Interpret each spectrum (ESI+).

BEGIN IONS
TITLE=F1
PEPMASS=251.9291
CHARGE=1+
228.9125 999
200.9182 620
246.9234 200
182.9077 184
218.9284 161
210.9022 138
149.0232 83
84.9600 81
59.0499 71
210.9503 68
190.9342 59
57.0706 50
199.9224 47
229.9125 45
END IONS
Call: Likely inorganic or metal-containing ion. Confidence 0.80. Observed at 27 s.

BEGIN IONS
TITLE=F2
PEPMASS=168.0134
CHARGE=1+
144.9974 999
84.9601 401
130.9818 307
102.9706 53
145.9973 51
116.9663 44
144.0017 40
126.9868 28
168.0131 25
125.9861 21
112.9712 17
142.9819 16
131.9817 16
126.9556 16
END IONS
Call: Likely inorganic or metal-containing ion. This scan alone may not settle the call. Confidence 0.78. Observed at 27 s.

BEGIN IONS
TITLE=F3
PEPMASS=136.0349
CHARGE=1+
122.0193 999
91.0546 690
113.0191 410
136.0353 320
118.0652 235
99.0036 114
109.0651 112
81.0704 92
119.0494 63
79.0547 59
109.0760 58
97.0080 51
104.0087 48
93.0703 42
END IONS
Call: Low-mass fragments fit 91.0546 C7H7+. Possible markers: 91.0546 (benzyl or tropylium). Observed at 22 s.

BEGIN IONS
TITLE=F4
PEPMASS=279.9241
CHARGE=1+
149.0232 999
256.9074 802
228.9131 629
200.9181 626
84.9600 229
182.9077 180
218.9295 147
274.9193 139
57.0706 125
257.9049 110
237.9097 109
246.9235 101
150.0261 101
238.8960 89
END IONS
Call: Likely inorganic or metal-containing ion. Confidence 0.80. Observed at 23 s.

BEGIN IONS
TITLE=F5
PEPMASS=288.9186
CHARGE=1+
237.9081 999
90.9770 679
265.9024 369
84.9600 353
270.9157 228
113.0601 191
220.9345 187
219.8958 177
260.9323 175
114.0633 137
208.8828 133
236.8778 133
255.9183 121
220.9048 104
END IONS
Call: Likely inorganic or metal-containing ion. Confidence 0.80. Observed at 27 s.

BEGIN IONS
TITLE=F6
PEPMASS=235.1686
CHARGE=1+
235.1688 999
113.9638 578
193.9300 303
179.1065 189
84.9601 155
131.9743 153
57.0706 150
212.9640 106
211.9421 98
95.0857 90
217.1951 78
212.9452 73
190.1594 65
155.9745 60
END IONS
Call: Ion C15H23O2+, likely [M+H]+ of C15H22O2; structure open. Observed at 23 s.

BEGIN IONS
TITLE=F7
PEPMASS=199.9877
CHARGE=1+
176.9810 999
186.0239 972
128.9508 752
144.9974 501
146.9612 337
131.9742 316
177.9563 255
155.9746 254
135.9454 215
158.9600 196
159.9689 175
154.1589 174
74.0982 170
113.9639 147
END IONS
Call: Likely inorganic or metal-containing ion. Confidence 0.80. Observed at 22 s.

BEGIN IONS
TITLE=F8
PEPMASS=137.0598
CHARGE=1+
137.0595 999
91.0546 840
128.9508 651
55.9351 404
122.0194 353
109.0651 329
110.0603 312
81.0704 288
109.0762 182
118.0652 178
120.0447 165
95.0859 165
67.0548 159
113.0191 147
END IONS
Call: Ion C8H9O2+, likely [M+H]+ of C8H8O2; structure open. Observed at 25 s.

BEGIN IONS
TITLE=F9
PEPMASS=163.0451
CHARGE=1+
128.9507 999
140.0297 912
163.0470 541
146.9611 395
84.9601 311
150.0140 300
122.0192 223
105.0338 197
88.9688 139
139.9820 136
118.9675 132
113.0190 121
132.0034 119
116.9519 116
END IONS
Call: Neutral losses: CH5N to 132.0034. Observed at 24 s.

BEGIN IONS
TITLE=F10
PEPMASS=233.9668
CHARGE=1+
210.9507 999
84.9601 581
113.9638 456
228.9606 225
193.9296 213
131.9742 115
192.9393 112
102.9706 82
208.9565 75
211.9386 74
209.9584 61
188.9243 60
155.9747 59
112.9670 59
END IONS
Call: Likely inorganic or metal-containing ion. Confidence 0.80. Observed at 21 s.

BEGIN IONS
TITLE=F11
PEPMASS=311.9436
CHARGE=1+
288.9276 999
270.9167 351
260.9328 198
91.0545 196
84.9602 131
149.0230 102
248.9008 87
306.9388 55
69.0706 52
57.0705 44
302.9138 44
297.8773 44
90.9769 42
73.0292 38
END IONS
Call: Likely inorganic or metal-containing ion. Confidence 0.80. Observed at 23 s.

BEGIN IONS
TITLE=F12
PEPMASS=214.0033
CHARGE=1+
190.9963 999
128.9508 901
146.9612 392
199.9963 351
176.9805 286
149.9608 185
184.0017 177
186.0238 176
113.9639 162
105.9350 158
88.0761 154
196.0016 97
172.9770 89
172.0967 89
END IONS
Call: Likely iron adduct ion: FeC6H10N2O3+. This scan alone may not settle the call. Confidence 0.87. Observed at 22 s.

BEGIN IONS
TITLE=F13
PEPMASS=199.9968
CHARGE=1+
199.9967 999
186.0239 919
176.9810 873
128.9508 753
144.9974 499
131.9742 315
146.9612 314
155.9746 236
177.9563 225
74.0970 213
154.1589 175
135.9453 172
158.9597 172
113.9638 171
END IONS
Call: Likely inorganic or metal-containing ion. Confidence 0.80. Observed at 22 s.

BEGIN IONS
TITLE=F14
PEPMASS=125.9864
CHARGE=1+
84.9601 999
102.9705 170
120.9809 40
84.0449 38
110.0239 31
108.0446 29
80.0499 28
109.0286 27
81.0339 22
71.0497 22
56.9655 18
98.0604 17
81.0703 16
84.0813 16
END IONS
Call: Likely calcium adduct ion: CaC3H4NO2+. Confidence 0.65. Observed at 26 s.

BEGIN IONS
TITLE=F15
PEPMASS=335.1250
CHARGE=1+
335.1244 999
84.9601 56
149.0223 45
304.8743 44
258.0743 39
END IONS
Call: The ion is C19H20NaO4+. This ion alone may not settle the call. Observed at 25 s.

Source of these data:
MS platform: Q Exactive
This injection: run type: standard; method: C18 positive ESI Q Exactive Plus
Title: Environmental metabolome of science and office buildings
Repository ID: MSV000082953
